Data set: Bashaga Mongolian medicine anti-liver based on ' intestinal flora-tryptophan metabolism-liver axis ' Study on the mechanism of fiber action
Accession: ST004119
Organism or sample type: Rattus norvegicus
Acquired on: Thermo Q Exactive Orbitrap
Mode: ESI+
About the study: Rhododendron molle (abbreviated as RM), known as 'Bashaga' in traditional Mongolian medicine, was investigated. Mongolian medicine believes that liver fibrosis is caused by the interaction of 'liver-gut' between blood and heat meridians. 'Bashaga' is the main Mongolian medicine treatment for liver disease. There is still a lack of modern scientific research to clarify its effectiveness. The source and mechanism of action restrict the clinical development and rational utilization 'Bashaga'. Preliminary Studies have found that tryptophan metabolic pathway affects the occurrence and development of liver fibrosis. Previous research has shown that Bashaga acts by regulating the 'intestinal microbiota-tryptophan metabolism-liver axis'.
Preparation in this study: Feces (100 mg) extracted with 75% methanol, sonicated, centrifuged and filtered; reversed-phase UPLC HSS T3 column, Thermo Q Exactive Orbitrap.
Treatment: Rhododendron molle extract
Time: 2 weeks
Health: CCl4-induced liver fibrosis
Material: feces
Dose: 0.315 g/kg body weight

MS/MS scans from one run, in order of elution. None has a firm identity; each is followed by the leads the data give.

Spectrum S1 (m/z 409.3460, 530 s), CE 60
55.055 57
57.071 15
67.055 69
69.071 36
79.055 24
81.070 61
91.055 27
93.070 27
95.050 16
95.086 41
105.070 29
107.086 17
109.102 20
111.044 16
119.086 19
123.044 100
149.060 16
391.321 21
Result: Best ion formula, uncertain: C29H45O+. Another ion of the same compound would help confirm this. The spectrum may be mixed.
Peaks: 119.086: C9H11+; 109.102: C8H13+; 107.086: C8H11+; 105.070: C8H9+; 95.086: C7H11+; 95.050: C6H7O+; 93.070: C7H9+; 91.055: C7H7+; 81.070: C6H9+; 79.055: C6H7+; 69.071: C5H9+; 67.055: C5H7+; 57.071: C4H9+; 55.055: C4H7+

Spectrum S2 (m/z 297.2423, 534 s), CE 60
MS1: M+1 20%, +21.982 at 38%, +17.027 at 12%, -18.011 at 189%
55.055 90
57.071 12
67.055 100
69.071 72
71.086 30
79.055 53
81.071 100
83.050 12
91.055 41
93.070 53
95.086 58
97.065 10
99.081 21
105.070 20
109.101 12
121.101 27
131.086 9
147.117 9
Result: Tentatively the lipid FA 18:2;O (C18H32O3, [M+H]+).
Peaks: 147.117: C11H15+; 131.086: C10H11+; 121.101: C9H13+; 109.101: C8H13+; 105.070: C8H9+; 99.081: C6H11O+; 97.065: C6H9O+; 95.086: C7H11+; 93.070: C7H9+; 91.055: C7H7+; 83.050: C5H7O+; 81.071: C6H9+; 79.055: C6H7+; 71.086: C5H11+; 69.071: C5H9+; 67.055: C5H7+; 57.071: C4H9+; 55.055: C4H7+

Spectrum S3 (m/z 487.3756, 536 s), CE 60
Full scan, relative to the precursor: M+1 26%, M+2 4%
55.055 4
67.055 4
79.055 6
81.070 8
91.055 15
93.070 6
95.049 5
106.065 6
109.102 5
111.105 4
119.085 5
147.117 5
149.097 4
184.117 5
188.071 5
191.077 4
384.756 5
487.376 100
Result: Low-mass fragments fit 149.097 C10H13O+, 147.117 C11H15+, 109.102 C8H13+, 106.065 C7H8N+, 95.049 C6H7O+, 93.070 C7H9+, 91.055 C7H7+, 81.070 C6H9+, 79.055 C6H7+.

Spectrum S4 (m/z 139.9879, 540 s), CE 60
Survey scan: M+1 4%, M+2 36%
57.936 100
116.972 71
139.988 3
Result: Reads as inorganic or metal-containing ion.

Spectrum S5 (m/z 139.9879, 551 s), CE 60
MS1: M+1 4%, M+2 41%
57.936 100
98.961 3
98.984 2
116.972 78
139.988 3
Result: Reads as inorganic or metal-containing ion.

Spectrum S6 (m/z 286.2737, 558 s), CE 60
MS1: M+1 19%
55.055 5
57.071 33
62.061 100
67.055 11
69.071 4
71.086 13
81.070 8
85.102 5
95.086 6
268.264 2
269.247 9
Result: [M+H]+ of C17H35NO2; a weak lead is Pentadecanoyl Ethanolamide, CCCCCCCCCCCCCCC(=O)NCCO or something close to it. Likely class: Organonitrogen compounds.
Peaks: 95.086: C7H11+; 85.102: C6H13+; 81.070: C6H9+; 71.086: C5H11+; 67.055: C5H7+; 62.061: C2H8NO+; 57.071: C4H9+; 55.055: C4H7+
Structure candidates for C17H35NO2 [M+H]+, most likely first: Pentadecanoyl Ethanolamide, CCCCCCCCCCCCCCC(=O)NCCO 56%; other 44%

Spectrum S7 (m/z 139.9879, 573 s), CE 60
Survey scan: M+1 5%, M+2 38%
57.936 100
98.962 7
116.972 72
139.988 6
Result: Reads as inorganic or metal-containing ion.

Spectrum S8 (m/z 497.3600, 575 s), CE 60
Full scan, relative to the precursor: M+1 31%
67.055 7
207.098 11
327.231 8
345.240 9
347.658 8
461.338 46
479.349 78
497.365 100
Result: Best ion formula, uncertain: C30H50NaO4+. Another ion of the same compound would help confirm this.

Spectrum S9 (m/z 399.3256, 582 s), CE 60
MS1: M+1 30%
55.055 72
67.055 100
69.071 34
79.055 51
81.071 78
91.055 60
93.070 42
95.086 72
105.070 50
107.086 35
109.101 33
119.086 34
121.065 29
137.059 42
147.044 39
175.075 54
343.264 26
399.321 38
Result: Mass differences fit C4H8 to 343.264. Low-mass fragments fit 121.065 C8H9O+, 119.086 C9H11+, 109.101 C8H13+, 107.086 C8H11+, 105.070 C8H9+, 95.086 C7H11+, 93.070 C7H9+, 91.055 C7H7+, 81.071 C6H9+, 79.055 C6H7+, 69.071 C5H9+.

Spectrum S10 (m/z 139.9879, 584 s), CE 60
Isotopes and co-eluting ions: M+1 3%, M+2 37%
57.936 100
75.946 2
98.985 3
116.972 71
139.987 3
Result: Reads as inorganic or metal-containing ion.

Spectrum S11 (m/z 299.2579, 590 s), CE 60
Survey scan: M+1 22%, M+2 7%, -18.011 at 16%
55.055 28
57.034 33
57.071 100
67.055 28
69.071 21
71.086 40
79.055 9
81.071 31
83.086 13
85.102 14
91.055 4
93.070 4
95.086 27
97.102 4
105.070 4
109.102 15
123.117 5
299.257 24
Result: Tentatively the lipid MG 15:0 (C18H36O4, [M+H-H2O]+).
Peaks: 299.257: C18H35O3+ (precursor); 123.117: C9H15+; 109.102: C8H13+; 105.070: C8H9+; 95.086: C7H11+; 91.055: C7H7+; 85.102: C6H13+; 83.086: C6H11+; 81.071: C6H9+; 79.055: C6H7+; 71.086: C5H11+; 69.071: C5H9+; 67.055: C5H7+; 57.071: C4H9+; 57.034: C3H5O+; 55.055: C4H7+

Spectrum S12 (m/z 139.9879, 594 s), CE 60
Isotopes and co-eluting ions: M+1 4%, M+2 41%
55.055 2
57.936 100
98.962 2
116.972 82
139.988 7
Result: Reads as inorganic or metal-containing ion.

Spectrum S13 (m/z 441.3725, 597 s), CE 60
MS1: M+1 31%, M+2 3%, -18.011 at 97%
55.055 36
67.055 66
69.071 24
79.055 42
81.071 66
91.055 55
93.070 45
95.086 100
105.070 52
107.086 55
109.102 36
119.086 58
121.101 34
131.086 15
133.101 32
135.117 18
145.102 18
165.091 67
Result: Ion C30H49O2+, likely [M+H]+ of C30H48O2; structure open. Likely class: Prenol lipids.
Peaks: 165.091: C10H13O2+; 145.102: C11H13+; 135.117: C10H15+; 133.101: C10H13+; 131.086: C10H11+; 121.101: C9H13+; 119.086: C9H11+; 109.102: C8H13+; 107.086: C8H11+; 105.070: C8H9+; 95.086: C7H11+; 93.070: C7H9+; 91.055: C7H7+; 81.071: C6H9+; 79.055: C6H7+; 69.071: C5H9+; 67.055: C5H7+; 55.055: C4H7+
Structure candidates for C30H48O2 [M+H]+, most likely first: Soyaspongenol C, CC1(C)C=CC2(C)CCC3(C)C(=CCC4C5(C)CCC(O)C(C)(CO)C5CCC43C)C2C1 8%; betulone, C=C(C)C1CCC2(CO)CCC3(C)C(CCC4C5(C)CCC(=O)C(C)(C)C5CCC43C)C12 8%; allobetulone, CC1(C)CCC23CCC4(C)C(CCC5C6(C)CCC(=O)C(C)(C)C6CCC54C)C2C1OC3 6%; other 78%

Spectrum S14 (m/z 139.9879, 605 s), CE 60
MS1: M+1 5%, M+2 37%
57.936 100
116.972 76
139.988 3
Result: Reads as inorganic or metal-containing ion.

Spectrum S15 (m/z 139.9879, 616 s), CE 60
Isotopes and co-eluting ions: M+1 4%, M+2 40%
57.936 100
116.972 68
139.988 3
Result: Reads as inorganic or metal-containing ion.

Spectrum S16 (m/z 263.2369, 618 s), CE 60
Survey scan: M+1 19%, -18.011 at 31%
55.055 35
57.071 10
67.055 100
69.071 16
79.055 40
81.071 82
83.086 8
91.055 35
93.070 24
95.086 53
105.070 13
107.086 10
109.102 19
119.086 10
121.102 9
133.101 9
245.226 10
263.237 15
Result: Composition C18H31O+; not identified further.
Peaks: 263.237: C18H31O+ (precursor); 133.101: C10H13+; 121.102: C9H13+; 119.086: C9H11+; 109.102: C8H13+; 107.086: C8H11+; 105.070: C8H9+; 95.086: C7H11+; 93.070: C7H9+; 91.055: C7H7+; 83.086: C6H11+; 81.071: C6H9+; 79.055: C6H7+; 69.071: C5H9+; 67.055: C5H7+; 57.071: C4H9+; 55.055: C4H7+

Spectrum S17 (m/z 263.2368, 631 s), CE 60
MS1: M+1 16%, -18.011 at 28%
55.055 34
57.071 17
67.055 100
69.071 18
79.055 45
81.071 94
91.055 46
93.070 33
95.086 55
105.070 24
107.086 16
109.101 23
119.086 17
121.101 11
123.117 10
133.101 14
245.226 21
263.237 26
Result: Composition C18H31O+; not identified further. Likely class: Fatty Acyls.
Peaks: 263.237: C18H31O+ (precursor); 133.101: C10H13+; 123.117: C9H15+; 121.101: C9H13+; 119.086: C9H11+; 109.101: C8H13+; 107.086: C8H11+; 105.070: C8H9+; 95.086: C7H11+; 93.070: C7H9+; 91.055: C7H7+; 81.071: C6H9+; 79.055: C6H7+; 69.071: C5H9+; 67.055: C5H7+; 57.071: C4H9+; 55.055: C4H7+

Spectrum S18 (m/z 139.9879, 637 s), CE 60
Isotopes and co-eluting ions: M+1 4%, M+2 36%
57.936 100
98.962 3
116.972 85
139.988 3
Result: Reads as inorganic or metal-containing ion.

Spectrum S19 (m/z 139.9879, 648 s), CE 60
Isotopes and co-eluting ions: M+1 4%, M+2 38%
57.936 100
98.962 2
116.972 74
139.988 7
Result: Reads as inorganic or metal-containing ion.

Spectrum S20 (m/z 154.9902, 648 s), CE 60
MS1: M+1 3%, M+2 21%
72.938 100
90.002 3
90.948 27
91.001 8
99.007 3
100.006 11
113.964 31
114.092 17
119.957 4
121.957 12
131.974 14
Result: Reads as inorganic or metal-containing ion.

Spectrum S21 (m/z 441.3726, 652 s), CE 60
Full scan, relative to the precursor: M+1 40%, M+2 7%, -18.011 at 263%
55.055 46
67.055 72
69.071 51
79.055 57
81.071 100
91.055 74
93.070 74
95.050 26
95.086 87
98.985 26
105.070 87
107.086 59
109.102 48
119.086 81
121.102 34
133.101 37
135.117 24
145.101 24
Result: Ion C30H49O2+, likely [M+H]+ of C30H48O2; structure open.
Peaks: 145.101: C11H13+; 135.117: C10H15+; 133.101: C10H13+; 121.102: C9H13+; 119.086: C9H11+; 109.102: C8H13+; 107.086: C8H11+; 105.070: C8H9+; 95.086: C7H11+; 95.050: C6H7O+; 93.070: C7H9+; 91.055: C7H7+; 81.071: C6H9+; 79.055: C6H7+; 69.071: C5H9+; 67.055: C5H7+; 55.055: C4H7+
Structure candidates for C30H48O2 [M+H]+, most likely first: Soyaspongenol C, CC1(C)C=CC2(C)CCC3(C)C(=CCC4C5(C)CCC(O)C(C)(CO)C5CCC43C)C2C1 8%; betulone, C=C(C)C1CCC2(CO)CCC3(C)C(CCC4C5(C)CCC(=O)C(C)(C)C5CCC43C)C12 8%; allobetulone, CC1(C)CCC23CCC4(C)C(CCC5C6(C)CCC(=O)C(C)(C)C6CCC54C)C2C1OC3 6%; other 78%

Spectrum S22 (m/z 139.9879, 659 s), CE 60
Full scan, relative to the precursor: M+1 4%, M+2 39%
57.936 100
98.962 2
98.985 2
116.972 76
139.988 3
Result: Reads as inorganic or metal-containing ion.

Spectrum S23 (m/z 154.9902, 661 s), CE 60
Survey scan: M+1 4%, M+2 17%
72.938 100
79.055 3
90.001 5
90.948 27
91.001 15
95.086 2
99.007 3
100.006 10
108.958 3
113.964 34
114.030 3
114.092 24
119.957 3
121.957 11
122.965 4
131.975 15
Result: Reads as inorganic or metal-containing ion.

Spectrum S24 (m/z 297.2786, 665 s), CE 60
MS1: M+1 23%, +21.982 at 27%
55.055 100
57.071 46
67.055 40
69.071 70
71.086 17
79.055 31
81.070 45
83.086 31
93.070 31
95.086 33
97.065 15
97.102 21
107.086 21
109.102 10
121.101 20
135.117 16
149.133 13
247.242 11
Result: Tentatively the lipid FA 18:1 methyl ester (C19H36O2, [M+H]+).
Peaks: 247.242: C18H31+; 149.133: C11H17+; 135.117: C10H15+; 121.101: C9H13+; 109.102: C8H13+; 107.086: C8H11+; 97.102: C7H13+; 97.065: C6H9O+; 95.086: C7H11+; 93.070: C7H9+; 83.086: C6H11+; 81.070: C6H9+; 79.055: C6H7+; 71.086: C5H11+; 69.071: C5H9+; 67.055: C5H7+; 57.071: C4H9+; 55.055: C4H7+

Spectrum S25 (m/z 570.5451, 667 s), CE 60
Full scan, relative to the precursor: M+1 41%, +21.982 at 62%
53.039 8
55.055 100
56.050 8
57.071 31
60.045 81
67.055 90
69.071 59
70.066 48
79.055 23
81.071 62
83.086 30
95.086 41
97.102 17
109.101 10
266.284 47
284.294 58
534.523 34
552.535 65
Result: Ion C35H72NO4+, likely [M+H]+ of C35H71NO4; structure open.
Peaks: 109.101: C8H13+; 97.102: C7H13+; 95.086: C7H11+; 83.086: C6H11+; 81.071: C6H9+; 79.055: C6H7+; 70.066: C4H8N+; 69.071: C5H9+; 67.055: C5H7+; 60.045: C2H6NO+; 57.071: C4H9+; 56.050: C3H6N+; 55.055: C4H7+; 53.039: C4H5+
